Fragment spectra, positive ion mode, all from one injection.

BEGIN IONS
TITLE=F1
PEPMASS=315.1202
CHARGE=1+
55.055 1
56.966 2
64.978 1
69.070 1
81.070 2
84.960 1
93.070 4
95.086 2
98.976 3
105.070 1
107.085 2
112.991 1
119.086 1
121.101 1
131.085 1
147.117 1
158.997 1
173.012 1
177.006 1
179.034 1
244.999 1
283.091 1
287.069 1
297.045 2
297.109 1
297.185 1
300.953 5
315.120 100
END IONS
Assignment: Tentative composition C16H20NaO5+. Another ion of the same compound would help confirm this. Eluted at 6.1 min. Energy setting: 40.

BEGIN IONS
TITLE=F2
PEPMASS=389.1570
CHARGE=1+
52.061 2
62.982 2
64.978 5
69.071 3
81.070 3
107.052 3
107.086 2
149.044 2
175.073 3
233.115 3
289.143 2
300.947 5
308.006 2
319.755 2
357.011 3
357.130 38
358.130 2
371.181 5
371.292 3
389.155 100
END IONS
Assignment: By mass alone: 107.086 C8H11+, 81.070 C6H9+, 69.071 C5H9+. Candidate ion formulas, none certain: C19H26NaO7+ (score 0.17, explains 44%). The spectrum may be mixed. Eluted at 6.1 min. Energy setting: 40.

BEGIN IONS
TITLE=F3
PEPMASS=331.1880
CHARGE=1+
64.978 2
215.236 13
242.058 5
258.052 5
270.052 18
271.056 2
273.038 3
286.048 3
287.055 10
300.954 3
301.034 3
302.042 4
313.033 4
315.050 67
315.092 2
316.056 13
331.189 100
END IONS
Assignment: Tentative composition C18H28NaO4+. A better scan would help confirm this. The spectrum may be mixed. Eluted at 6.1 min. Energy setting: 40.

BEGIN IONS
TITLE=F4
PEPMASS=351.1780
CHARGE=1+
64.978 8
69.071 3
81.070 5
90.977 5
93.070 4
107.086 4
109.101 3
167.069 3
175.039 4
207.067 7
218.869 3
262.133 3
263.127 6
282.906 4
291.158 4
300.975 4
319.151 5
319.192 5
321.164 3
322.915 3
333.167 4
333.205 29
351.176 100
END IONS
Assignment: By mass alone: 109.101 C8H13+, 107.086 C8H11+, 93.070 C7H9+, 81.070 C6H9+, 69.071 C5H9+. The spectrum may be mixed. Eluted at 6.1 min. Energy setting: 40.

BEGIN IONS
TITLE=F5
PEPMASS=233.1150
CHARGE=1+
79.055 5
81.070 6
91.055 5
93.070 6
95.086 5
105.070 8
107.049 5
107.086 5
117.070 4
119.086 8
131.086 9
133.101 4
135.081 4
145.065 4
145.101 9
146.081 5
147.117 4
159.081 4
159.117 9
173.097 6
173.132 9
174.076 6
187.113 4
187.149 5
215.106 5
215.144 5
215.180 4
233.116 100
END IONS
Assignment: Ion C12H18NaO3+, likely [M+Na]+ of C12H18O3; structure open. A better scan would help confirm this. (p = 0.72). Eluted at 6.1 min. Energy setting: 40.
Annotated peaks: m/z 79.055 C6H7+; m/z 81.070 C6H9+; m/z 91.055 C7H7+; m/z 93.070 C7H9+; m/z 95.086 C7H11+; m/z 105.070 C8H9+; m/z 107.049 C7H7O+; m/z 107.086 C8H11+; m/z 117.070 C9H9+; m/z 119.086 C9H11+; m/z 131.086 C10H11+; m/z 133.101 C10H13+; m/z 135.081 C9H11O+ loss of C3H7NaO2; m/z 145.065 C10H9O+ loss of C2H9NaO2; m/z 145.101 C11H13+ loss of CH5NaO3; m/z 147.117 C11H15+ loss of CH3NaO3; m/z 159.081 C11H11O+ loss of CH7NaO2; m/z 159.117 C12H15+ loss of H3NaO3; m/z 173.097 C12H13O+ loss of H5NaO2; m/z 233.116 C12H18NaO3+ (precursor)

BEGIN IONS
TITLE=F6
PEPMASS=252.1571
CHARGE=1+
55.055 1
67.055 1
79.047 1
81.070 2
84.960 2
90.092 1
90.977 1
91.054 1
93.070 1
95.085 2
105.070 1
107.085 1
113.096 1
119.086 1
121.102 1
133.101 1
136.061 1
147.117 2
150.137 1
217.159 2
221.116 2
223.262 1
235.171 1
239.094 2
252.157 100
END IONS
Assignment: Tentative composition C12H23NNaO3+. Another ion of the same compound would help confirm this. (p = 0.76). Eluted at 6.1 min. Energy setting: 40.
Annotated peaks: m/z 55.055 C4H7+; m/z 67.055 C5H7+; m/z 81.070 C6H9+; m/z 90.092 C4H12NO+; m/z 91.054 C7H7+; m/z 93.070 C7H9+; m/z 95.085 C7H11+; m/z 105.070 C8H9+; m/z 107.085 C8H11+; m/z 113.096 C7H13O+; m/z 119.086 C9H11+; m/z 121.102 C9H13+; m/z 133.101 C10H13+; m/z 147.117 C11H15+; m/z 221.116 C11H18NaO3+ loss of CH5N; m/z 252.157 C12H23NNaO3+ (precursor)

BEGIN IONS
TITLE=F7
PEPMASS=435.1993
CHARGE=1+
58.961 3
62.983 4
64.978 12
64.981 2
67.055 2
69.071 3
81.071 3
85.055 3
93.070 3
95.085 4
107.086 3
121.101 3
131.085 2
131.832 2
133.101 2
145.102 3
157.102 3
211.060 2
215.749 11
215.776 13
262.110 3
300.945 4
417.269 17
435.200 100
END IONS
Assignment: By mass alone: 157.102 C12H13+, 145.102 C11H13+, 133.101 C10H13+, 131.085 C10H11+, 121.101 C9H13+, 107.086 C8H11+, 95.085 C7H11+, 93.070 C7H9+, 81.071 C6H9+, 69.071 C5H9+. The spectrum may be mixed. Eluted at 6.1 min. Energy setting: 40.

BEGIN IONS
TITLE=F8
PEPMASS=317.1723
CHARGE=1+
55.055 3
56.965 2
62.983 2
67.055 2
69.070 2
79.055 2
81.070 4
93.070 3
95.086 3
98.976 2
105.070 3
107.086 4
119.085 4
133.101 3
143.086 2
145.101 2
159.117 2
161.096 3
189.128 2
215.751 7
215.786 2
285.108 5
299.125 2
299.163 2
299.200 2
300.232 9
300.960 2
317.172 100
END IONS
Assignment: Tentative composition C17H26NaO4+. A better scan would help confirm this. (p = 0.78) The spectrum may be mixed. Eluted at 6.1 min. Energy setting: 40.
Annotated peaks: m/z 55.055 C4H7+; m/z 67.055 C5H7+; m/z 69.070 C5H9+; m/z 79.055 C6H7+; m/z 81.070 C6H9+; m/z 93.070 C7H9+; m/z 95.086 C7H11+; m/z 105.070 C8H9+; m/z 107.086 C8H11+; m/z 119.085 C9H11+; m/z 133.101 C10H13+; m/z 143.086 C11H11+; m/z 145.101 C11H13+; m/z 159.117 C12H15+; m/z 161.096 C11H13O+; m/z 189.128 C13H17O+; m/z 299.163 C17H24NaO3+ loss of H2O; m/z 317.172 C17H26NaO4+ (precursor)

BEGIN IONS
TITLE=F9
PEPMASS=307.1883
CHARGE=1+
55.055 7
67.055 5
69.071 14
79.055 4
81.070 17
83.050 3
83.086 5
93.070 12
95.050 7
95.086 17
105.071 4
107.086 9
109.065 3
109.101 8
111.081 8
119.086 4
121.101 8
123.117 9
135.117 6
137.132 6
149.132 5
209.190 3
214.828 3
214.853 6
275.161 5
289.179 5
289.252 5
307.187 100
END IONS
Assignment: Tentative composition C16H28NaO4+. Possibly formed in the source. (p = 0.89) The spectrum may be mixed. Eluted at 6.1 min. Energy setting: 40.
Annotated peaks: m/z 55.055 C4H7+; m/z 67.055 C5H7+; m/z 69.071 C5H9+; m/z 79.055 C6H7+; m/z 81.070 C6H9+; m/z 83.050 C5H7O+; m/z 83.086 C6H11+; m/z 93.070 C7H9+; m/z 95.050 C6H7O+; m/z 95.086 C7H11+; m/z 105.071 C8H9+; m/z 107.086 C8H11+; m/z 109.065 C7H9O+; m/z 109.101 C8H13+; m/z 111.081 C7H11O+; m/z 119.086 C9H11+; m/z 121.101 C9H13+; m/z 123.117 C9H15+; m/z 135.117 C10H15+; m/z 137.132 C10H17+; m/z 149.132 C11H17+; m/z 209.190 C14H25O+ loss of C2H3NaO3; m/z 275.161 C15H24NaO3+ loss of CH4O; m/z 289.179 C16H26NaO3+ loss of H2O; m/z 307.187 C16H28NaO4+ (precursor)

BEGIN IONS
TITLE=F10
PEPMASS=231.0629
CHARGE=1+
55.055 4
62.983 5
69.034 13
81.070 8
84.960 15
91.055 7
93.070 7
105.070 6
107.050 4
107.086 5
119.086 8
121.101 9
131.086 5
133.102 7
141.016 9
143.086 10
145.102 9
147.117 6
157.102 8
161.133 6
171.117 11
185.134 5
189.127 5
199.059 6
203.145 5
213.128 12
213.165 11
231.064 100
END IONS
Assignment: By mass alone: 131.086 C10H11+, 119.086 C9H11+, 107.086 C8H11+, 107.050 C7H7O+, 105.070 C8H9+, 93.070 C7H9+, 91.055 C7H7+, 81.070 C6H9+, 69.034 C4H5O+, 55.055 C4H7+. Commonly read as 91.055 (benzyl or tropylium), though other structures fit. Eluted at 6.1 min. Energy setting: 40.

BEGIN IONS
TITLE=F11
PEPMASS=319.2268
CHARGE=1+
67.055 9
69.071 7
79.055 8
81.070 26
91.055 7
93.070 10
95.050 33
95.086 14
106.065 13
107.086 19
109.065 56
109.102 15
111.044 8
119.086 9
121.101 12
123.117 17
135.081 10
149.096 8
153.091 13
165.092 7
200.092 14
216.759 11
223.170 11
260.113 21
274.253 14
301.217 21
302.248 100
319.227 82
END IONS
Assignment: Composition C20H31O3+; not identified further. (p = 1.00) The spectrum may be mixed. Eluted at 6.1 min. Energy setting: 40.
Annotated peaks: m/z 67.055 C5H7+; m/z 69.071 C5H9+; m/z 79.055 C6H7+; m/z 81.070 C6H9+; m/z 91.055 C7H7+; m/z 93.070 C7H9+; m/z 95.050 C6H7O+; m/z 95.086 C7H11+; m/z 107.086 C8H11+; m/z 109.065 C7H9O+; m/z 109.102 C8H13+; m/z 111.044 C6H7O2+; m/z 119.086 C9H11+; m/z 121.101 C9H13+; m/z 123.117 C9H15+; m/z 135.081 C9H11O+; m/z 149.096 C10H13O+; m/z 153.091 C9H13O2+; m/z 165.092 C10H13O2+; m/z 223.170 C14H23O2+ loss of C6H8O; m/z 301.217 C20H29O2+ loss of H2O; m/z 319.227 C20H31O3+ (precursor)

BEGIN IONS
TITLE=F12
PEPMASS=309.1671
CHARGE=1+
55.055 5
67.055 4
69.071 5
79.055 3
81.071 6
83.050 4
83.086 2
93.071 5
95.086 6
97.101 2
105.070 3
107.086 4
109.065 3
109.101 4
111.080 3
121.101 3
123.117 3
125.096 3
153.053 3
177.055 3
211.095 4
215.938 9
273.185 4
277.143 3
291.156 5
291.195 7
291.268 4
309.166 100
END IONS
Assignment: Ion C15H26NaO5+, likely [M+Na]+ of C15H26O5; structure open. A better scan would help confirm this. (p = 0.75) The spectrum may be mixed. Eluted at 6.1 min. Energy setting: 40.
Annotated peaks: m/z 55.055 C4H7+; m/z 67.055 C5H7+; m/z 69.071 C5H9+; m/z 79.055 C6H7+; m/z 81.071 C6H9+; m/z 83.050 C5H7O+; m/z 83.086 C6H11+; m/z 93.071 C7H9+; m/z 95.086 C7H11+; m/z 97.101 C7H13+; m/z 105.070 C8H9+; m/z 107.086 C8H11+; m/z 109.065 C7H9O+; m/z 109.101 C8H13+; m/z 111.080 C7H11O+; m/z 121.101 C9H13+; m/z 123.117 C9H15+; m/z 125.096 C8H13O+; m/z 153.053 C6H10NaO3+; m/z 211.095 C9H16NaO4+ loss of C6H10O; m/z 277.143 C14H22NaO4+ loss of CH4O; m/z 291.156 C15H24NaO4+ loss of H2O; m/z 309.166 C15H26NaO5+ (precursor)

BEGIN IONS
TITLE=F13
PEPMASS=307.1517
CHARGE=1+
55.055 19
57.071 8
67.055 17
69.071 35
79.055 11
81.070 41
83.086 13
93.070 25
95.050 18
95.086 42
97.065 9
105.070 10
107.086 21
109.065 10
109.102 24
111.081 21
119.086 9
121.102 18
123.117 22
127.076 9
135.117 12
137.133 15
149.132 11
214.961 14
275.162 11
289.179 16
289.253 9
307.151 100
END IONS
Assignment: Ion C15H24NaO5+, likely [M+Na]+ of C15H24O5; structure open. (p = 0.73) The spectrum may be mixed. Eluted at 6.1 min. Energy setting: 40.
Annotated peaks: m/z 55.055 C4H7+; m/z 57.071 C4H9+; m/z 67.055 C5H7+; m/z 69.071 C5H9+; m/z 79.055 C6H7+; m/z 81.070 C6H9+; m/z 83.086 C6H11+; m/z 93.070 C7H9+; m/z 95.050 C6H7O+; m/z 95.086 C7H11+; m/z 97.065 C6H9O+; m/z 105.070 C8H9+; m/z 107.086 C8H11+; m/z 109.065 C7H9O+; m/z 109.102 C8H13+; m/z 111.081 C7H11O+; m/z 119.086 C9H11+; m/z 121.102 C9H13+; m/z 123.117 C9H15+; m/z 127.076 C7H11O2+; m/z 135.117 C10H15+; m/z 137.133 C10H17+; m/z 149.132 C11H17+; m/z 307.151 C15H24NaO5+ (precursor)
Ranked candidates for C15H24O5 [M+Na]+: Dihydroartemisinin, CC1CCC2C(C)C(O)OC3OC4(C)CCC1C32OO4 0.08; CC1CCC2C(C)C(O)OC3OCC4(C)CC1C32OO4 0.03; not listed 0.89

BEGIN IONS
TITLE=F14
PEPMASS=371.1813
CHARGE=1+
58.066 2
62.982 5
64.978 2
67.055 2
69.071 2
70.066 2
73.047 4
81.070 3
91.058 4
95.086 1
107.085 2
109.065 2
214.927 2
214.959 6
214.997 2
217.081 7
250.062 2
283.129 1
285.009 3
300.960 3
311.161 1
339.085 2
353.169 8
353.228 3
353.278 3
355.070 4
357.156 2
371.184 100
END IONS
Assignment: Mass differences fit C2H4O2 to 311.161. By mass alone: 107.085 C8H11+, 95.086 C7H11+, 81.070 C6H9+, 70.066 C4H8N+, 69.071 C5H9+, 67.055 C5H7+, 58.066 C3H8N+. Commonly read as 70.066 (proline immonium), though other structures fit. Eluted at 6.1 min. Energy setting: 40.

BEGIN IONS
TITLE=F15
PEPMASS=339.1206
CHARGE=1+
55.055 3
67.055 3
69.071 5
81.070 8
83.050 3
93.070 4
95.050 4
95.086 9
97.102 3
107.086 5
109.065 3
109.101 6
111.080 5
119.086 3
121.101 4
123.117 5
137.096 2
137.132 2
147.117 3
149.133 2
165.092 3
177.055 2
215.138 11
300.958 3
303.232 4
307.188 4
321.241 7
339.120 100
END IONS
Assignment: Ion C18H20NaO5+, likely [M+Na]+ of C18H20O5; structure open. (p = 0.80) The spectrum may be mixed. Eluted at 6.1 min. Energy setting: 40.
Annotated peaks: m/z 55.055 C4H7+; m/z 67.055 C5H7+; m/z 69.071 C5H9+; m/z 81.070 C6H9+; m/z 83.050 C5H7O+; m/z 93.070 C7H9+; m/z 95.050 C6H7O+; m/z 95.086 C7H11+; m/z 97.102 C7H13+; m/z 107.086 C8H11+; m/z 109.065 C7H9O+; m/z 109.101 C8H13+; m/z 111.080 C7H11O+; m/z 119.086 C9H11+; m/z 121.101 C9H13+; m/z 123.117 C9H15+; m/z 137.096 C9H13O+; m/z 137.132 C10H17+; m/z 147.117 C11H15+; m/z 149.133 C11H17+; m/z 165.092 C10H13O2+; m/z 177.055 C10H9O3+; m/z 339.120 C18H20NaO5+ (precursor)

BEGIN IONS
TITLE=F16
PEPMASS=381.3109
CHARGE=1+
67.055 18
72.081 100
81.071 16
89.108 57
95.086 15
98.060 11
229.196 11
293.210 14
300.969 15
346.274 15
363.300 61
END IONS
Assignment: Ion C22H41N2O3+, likely [M+H]+ of C22H40N2O3; structure open. (p = 0.79) The spectrum may be mixed. Eluted at 6.1 min. Energy setting: 40.
Annotated peaks: m/z 67.055 C5H7+; m/z 72.081 C4H10N+; m/z 81.071 C6H9+; m/z 89.108 C4H13N2+; m/z 95.086 C7H11+; m/z 98.060 C5H8NO+; m/z 346.274 C22H36NO2+ loss of H2O + NH3; m/z 363.300 C22H39N2O2+ loss of H2O
Ranked candidates for C22H40N2O3 [M+H]+: CCCCCC(O)C=CC1CCC(=O)C1CCCCC(=O)NCCCCN (in silico) 0.11; not listed 0.89

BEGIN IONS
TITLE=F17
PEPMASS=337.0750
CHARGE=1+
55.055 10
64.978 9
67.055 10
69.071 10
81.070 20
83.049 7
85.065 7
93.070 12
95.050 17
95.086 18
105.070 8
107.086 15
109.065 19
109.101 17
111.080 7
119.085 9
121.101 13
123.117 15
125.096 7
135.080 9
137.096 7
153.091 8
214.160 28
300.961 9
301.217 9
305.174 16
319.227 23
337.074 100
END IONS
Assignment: By mass alone: 123.117 C9H15+, 121.101 C9H13+, 119.085 C9H11+, 109.101 C8H13+, 109.065 C7H9O+, 107.086 C8H11+, 105.070 C8H9+, 95.086 C7H11+, 95.050 C6H7O+, 93.070 C7H9+, 85.065 C5H9O+, 83.049 C5H7O+, 81.070 C6H9+, 69.071 C5H9+, 67.055 C5H7+, 55.055 C4H7+. The spectrum may be mixed. Eluted at 6.1 min. Energy setting: 40.

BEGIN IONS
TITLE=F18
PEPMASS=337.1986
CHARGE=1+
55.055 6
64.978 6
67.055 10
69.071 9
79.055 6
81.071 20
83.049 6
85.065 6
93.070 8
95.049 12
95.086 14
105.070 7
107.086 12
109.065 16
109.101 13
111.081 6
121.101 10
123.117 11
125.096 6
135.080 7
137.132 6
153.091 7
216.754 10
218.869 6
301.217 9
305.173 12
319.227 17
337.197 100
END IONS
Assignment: Mass differences fit CH4O to 305.173. By mass alone: 137.132 C10H17+, 123.117 C9H15+, 121.101 C9H13+, 111.081 C7H11O+, 109.101 C8H13+, 109.065 C7H9O+, 107.086 C8H11+, 105.070 C8H9+, 95.086 C7H11+, 95.049 C6H7O+, 93.070 C7H9+, 85.065 C5H9O+, 83.049 C5H7O+, 81.071 C6H9+, 79.055 C6H7+, 69.071 C5H9+, 67.055 C5H7+, 55.055 C4H7+. The spectrum may be mixed. Eluted at 6.1 min. Energy setting: 40.

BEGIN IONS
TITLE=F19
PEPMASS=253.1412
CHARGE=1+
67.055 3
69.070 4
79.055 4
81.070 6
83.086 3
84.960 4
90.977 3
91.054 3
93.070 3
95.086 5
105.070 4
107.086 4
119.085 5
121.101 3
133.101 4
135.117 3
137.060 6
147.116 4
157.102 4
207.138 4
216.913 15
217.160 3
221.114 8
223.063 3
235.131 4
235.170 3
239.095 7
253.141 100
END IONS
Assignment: Ion C12H22NaO4+, likely [M+Na]+ of C12H22O4; structure open. A better scan would help confirm this. (p = 0.80). Eluted at 6.1 min. Energy setting: 40.
Annotated peaks: m/z 67.055 C5H7+; m/z 69.070 C5H9+; m/z 79.055 C6H7+; m/z 81.070 C6H9+; m/z 83.086 C6H11+; m/z 91.054 C7H7+; m/z 93.070 C7H9+; m/z 95.086 C7H11+; m/z 105.070 C8H9+; m/z 107.086 C8H11+; m/z 119.085 C9H11+; m/z 121.101 C9H13+; m/z 133.101 C10H13+; m/z 135.117 C10H15+; m/z 137.060 C8H9O2+; m/z 147.116 C11H15+; m/z 157.102 C12H13+ loss of H9NaO4; m/z 221.114 C11H18NaO3+ loss of CH4O; m/z 235.131 C12H20NaO3+ loss of H2O; m/z 253.141 C12H22NaO4+ (precursor)

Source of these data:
Sample origin: Triticum aestivum
Acquired on: Thermo Q Exactive HF-X Orbitrap
Sample: method: positive polarity, C18; material: grain; extract: 80% methanol; strain: Zhengmai 7698; sample source: wheat grains; chromatography: Reversed phase; Thermo Hypersil GOLD C18 (100 x 2.1mm, 1.9um)
Study: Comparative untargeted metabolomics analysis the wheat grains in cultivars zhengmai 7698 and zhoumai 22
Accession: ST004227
